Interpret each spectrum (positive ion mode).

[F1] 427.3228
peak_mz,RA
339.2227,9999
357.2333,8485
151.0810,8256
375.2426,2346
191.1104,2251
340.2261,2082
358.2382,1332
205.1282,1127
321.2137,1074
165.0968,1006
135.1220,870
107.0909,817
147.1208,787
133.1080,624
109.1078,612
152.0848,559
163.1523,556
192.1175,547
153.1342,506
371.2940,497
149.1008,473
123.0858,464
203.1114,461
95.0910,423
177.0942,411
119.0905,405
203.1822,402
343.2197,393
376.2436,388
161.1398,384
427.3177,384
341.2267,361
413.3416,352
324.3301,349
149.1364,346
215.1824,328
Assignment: Tentative composition C28H43O3+. Much of the strong signal is not assigned to this ion. Elutes at 7.3 min.

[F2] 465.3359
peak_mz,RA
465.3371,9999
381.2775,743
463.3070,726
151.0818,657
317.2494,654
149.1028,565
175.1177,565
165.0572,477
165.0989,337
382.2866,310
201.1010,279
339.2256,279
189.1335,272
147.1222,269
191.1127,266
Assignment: Tentative composition C29H46NaO3+. Another ion of the same compound would help confirm this. Elutes at 7.3 min.

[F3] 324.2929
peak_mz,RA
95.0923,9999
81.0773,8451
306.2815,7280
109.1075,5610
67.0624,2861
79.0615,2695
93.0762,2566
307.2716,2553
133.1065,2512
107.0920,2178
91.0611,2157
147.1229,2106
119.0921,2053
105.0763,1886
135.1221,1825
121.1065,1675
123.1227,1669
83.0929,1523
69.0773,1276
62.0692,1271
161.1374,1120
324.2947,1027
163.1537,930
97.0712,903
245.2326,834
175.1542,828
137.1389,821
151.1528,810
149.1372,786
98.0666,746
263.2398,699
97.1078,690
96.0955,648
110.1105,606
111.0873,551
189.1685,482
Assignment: Ion formula C20H38NO2+; adduct and structure open. A better scan would help confirm this. Much of the strong signal is not assigned to this ion. Elutes at 7.2 min.

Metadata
Organism: Mus musculus
Instrument: impact
Study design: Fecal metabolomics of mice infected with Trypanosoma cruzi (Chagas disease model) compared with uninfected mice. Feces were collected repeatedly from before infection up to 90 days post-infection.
Method: LC-MS C18 positive ESI, maXis Impact
Treatment: Trypanosoma cruzi infection (CL+Luc)
Health: Chagas disease (infected)
Latitude and longitude as deposited: 32.84 N, 117.26 W
Extract: 50% methanol
Infection phase: post
Material: feces
Time: day 21 post-infection
